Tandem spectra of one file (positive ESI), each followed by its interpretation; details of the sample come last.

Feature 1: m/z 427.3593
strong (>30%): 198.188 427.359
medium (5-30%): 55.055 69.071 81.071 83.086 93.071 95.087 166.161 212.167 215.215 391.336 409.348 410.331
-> Best ion formula, uncertain: C29H47O2+. This spectrum alone may not be enough to confirm it. Eluted at 385 s.

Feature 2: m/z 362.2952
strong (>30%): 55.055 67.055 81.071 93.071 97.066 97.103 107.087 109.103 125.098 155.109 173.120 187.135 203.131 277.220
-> By mass alone: 93.071 C7H9+, 67.055 C5H7+, 55.055 C4H7+. No formula scored well. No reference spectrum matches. Eluted at 386 s.

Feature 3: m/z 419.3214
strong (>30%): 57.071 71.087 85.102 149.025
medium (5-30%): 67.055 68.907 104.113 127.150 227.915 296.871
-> By mass alone: 85.102 C6H13+, 71.087 C5H11+, 67.055 C5H7+, 57.071 C4H9+. Candidate ion formulas, none certain: C24H43N4S+, score 0.08. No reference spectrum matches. Eluted at 387 s.

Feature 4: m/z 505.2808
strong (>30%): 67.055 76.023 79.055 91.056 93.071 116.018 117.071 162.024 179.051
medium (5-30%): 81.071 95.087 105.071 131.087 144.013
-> By mass alone: 105.071 C8H9+, 95.087 C7H11+, 81.071 C6H9+, 79.055 C6H7+, 67.055 C5H7+. No formula scored well. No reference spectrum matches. Eluted at 389 s.

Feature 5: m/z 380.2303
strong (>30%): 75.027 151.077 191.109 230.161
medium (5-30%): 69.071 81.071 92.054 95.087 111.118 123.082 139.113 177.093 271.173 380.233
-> By mass alone: 95.087 C7H11+, 81.071 C6H9+, 69.071 C5H9+. No formula scored well. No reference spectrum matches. Eluted at 390 s.

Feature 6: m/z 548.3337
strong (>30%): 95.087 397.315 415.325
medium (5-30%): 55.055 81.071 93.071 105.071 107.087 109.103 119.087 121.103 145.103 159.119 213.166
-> Best ion formula, uncertain: C27H51NO8P+. Eluted at 392 s.

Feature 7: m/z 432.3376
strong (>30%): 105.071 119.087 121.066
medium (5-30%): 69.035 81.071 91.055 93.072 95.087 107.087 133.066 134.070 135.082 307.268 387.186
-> By mass alone: 107.087 C8H11+, 91.055 C7H7+, 69.035 C4H5O+. No formula scored well. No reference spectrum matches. Eluted at 393 s.

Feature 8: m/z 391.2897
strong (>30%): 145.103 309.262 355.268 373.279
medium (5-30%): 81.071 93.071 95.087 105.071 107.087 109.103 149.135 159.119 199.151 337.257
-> Precursor loses H2O to 373.279, 2 H2O to 355.268, 3 H2O to 337.257. By mass alone: 95.087 C7H11+, 81.071 C6H9+. No formula scored well. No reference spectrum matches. Eluted at 396 s.

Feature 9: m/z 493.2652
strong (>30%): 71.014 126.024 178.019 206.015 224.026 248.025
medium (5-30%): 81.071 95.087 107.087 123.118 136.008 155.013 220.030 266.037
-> By mass alone: 95.087 C7H11+, 81.071 C6H9+, 71.014 C3H3O2+. No formula scored well. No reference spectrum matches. Eluted at 398 s.

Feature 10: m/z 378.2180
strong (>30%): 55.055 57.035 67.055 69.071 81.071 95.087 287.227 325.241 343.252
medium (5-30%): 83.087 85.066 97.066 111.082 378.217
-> By mass alone: 95.087 C7H11+, 85.066 C5H9O+, 83.087 C6H11+, 81.071 C6H9+, 69.071 C5H9+, 67.055 C5H7+, 57.035 C3H5O+, 55.055 C4H7+. No formula scored well. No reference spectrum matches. Eluted at 401 s.

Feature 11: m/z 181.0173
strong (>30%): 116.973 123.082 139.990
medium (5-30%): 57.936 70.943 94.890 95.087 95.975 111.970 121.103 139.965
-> Likely inorganic or metal-containing ion. Estimated probability 0.80. Eluted at 402 s.

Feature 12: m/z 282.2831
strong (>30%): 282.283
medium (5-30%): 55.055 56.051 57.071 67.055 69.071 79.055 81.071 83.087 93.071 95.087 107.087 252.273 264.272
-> Precursor loses H2O to 264.272, CH2O to 252.273. By mass alone: 81.071 C6H9+, 79.055 C6H7+, 69.071 C5H9+, 67.055 C5H7+, 57.071 C4H9+, 56.051 C3H6N+, 55.055 C4H7+. No formula scored well. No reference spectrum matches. Eluted at 403 s.

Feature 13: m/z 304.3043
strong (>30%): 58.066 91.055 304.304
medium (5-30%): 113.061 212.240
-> By mass alone: 91.055 C7H7+, 58.066 C3H8N+. Commonly read as 91.055 (benzyl or tropylium), though other structures fit. No formula scored well. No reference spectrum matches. Eluted at 405 s.

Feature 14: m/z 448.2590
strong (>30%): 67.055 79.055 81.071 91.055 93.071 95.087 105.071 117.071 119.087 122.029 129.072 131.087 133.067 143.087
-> By mass alone: 95.087 C7H11+, 93.071 C7H9+, 91.055 C7H7+, 81.071 C6H9+, 79.055 C6H7+, 67.055 C5H7+. Commonly read as 91.055 (benzyl or tropylium), though other structures fit. No formula scored well. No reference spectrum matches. Eluted at 408 s.

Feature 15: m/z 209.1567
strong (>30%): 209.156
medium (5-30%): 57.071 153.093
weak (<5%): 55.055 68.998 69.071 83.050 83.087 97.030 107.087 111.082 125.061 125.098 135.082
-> Precursor loses C4H8 to 153.093. No formula scored well. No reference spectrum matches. Eluted at 410 s.

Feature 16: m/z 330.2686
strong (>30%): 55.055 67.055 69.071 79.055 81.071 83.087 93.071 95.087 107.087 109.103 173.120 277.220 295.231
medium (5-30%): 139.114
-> Precursor loses H2O + NH3 to 295.231. By mass alone: 95.087 C7H11+, 83.087 C6H11+, 81.071 C6H9+, 79.055 C6H7+, 69.071 C5H9+, 67.055 C5H7+, 55.055 C4H7+. No formula scored well. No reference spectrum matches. Eluted at 410 s.

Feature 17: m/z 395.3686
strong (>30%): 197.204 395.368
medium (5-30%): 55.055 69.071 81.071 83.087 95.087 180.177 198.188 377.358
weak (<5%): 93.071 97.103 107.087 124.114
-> Precursor loses H2O to 377.358. By mass alone: 83.087 C6H11+, 81.071 C6H9+, 69.071 C5H9+, 55.055 C4H7+. No formula scored well. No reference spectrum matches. Eluted at 411 s.

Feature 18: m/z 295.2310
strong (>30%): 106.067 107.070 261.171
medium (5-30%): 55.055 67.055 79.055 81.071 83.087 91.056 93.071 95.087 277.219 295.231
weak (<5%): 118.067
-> Precursor loses H2O to 277.219. By mass alone: 107.070 C4H11O3+, 83.087 C6H11+, 81.071 C6H9+, 79.055 C6H7+, 67.055 C5H7+, 55.055 C4H7+. No formula scored well. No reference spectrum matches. Eluted at 411 s.

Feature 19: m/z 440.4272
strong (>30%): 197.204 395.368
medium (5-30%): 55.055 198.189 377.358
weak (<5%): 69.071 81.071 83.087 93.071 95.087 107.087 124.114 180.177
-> Precursor loses C2H7N to 395.368. By mass alone: 55.055 C4H7+. No formula scored well. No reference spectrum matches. Eluted at 411 s.

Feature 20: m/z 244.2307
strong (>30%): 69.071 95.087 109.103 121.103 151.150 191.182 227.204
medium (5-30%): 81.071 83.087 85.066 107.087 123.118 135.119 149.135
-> Precursor loses NH3 to 227.204. No formula scored well. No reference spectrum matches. Eluted at 414 s.

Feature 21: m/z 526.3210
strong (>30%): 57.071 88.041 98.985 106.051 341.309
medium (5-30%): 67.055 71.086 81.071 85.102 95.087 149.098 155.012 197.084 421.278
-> By mass alone: 95.087 C7H11+, 85.102 C6H13+, 81.071 C6H9+, 71.086 C5H11+, 67.055 C5H7+, 57.071 C4H9+. No formula scored well. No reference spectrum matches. Eluted at 415 s.

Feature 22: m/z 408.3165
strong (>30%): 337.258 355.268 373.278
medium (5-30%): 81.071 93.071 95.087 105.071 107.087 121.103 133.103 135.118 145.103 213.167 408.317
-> Precursor loses H2O + NH3 to 373.278. By mass alone: 95.087 C7H11+, 81.071 C6H9+. No formula scored well. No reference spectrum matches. Eluted at 418 s.

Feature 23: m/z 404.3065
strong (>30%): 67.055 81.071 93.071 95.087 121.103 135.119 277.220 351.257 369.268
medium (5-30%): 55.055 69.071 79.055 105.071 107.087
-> Precursor loses H2O + NH3 to 369.268. By mass alone: 81.071 C6H9+, 79.055 C6H7+, 69.071 C5H9+, 67.055 C5H7+, 55.055 C4H7+. No formula scored well. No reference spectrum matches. Eluted at 418 s.

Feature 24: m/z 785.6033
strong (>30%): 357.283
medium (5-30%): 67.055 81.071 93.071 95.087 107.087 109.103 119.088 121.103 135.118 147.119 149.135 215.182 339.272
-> By mass alone: 81.071 C6H9+, 67.055 C5H7+. No formula scored well. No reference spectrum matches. Eluted at 420 s.

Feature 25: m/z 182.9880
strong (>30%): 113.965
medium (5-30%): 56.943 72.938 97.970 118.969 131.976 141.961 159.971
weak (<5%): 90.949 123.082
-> Likely inorganic or metal-containing ion. Estimated probability 0.80. Eluted at 420 s.

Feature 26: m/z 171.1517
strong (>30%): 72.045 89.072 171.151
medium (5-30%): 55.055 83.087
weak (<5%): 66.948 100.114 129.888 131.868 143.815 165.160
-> By mass alone: 83.087 C6H11+, 72.045 C3H6NO+, 55.055 C4H7+. No formula scored well. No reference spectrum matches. Eluted at 421 s.

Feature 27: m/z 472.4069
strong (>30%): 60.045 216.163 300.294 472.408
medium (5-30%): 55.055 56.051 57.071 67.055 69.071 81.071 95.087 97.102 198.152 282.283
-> By mass alone: 97.102 C7H13+, 81.071 C6H9+, 69.071 C5H9+, 67.055 C5H7+, 60.045 C2H6NO+, 57.071 C4H9+, 56.051 C3H6N+, 55.055 C4H7+. No formula scored well. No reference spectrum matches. Eluted at 424 s.

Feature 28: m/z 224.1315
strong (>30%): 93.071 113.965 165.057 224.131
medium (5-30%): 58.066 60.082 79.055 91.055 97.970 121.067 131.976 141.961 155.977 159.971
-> Precursor loses C3H9N to 165.057. By mass alone: 60.082 C3H10N+, 58.066 C3H8N+. No formula scored well. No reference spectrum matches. Eluted at 425 s.

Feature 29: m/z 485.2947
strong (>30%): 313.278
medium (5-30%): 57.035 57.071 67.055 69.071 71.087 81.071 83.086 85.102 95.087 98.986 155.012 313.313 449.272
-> By mass alone: 85.102 C6H13+, 83.086 C6H11+, 81.071 C6H9+, 71.087 C5H11+, 69.071 C5H9+, 67.055 C5H7+, 57.071 C4H9+, 57.035 C3H5O+. No formula scored well. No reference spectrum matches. Eluted at 426 s.

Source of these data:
Source: Mus musculus
Acquired on: Q Exactive
Title: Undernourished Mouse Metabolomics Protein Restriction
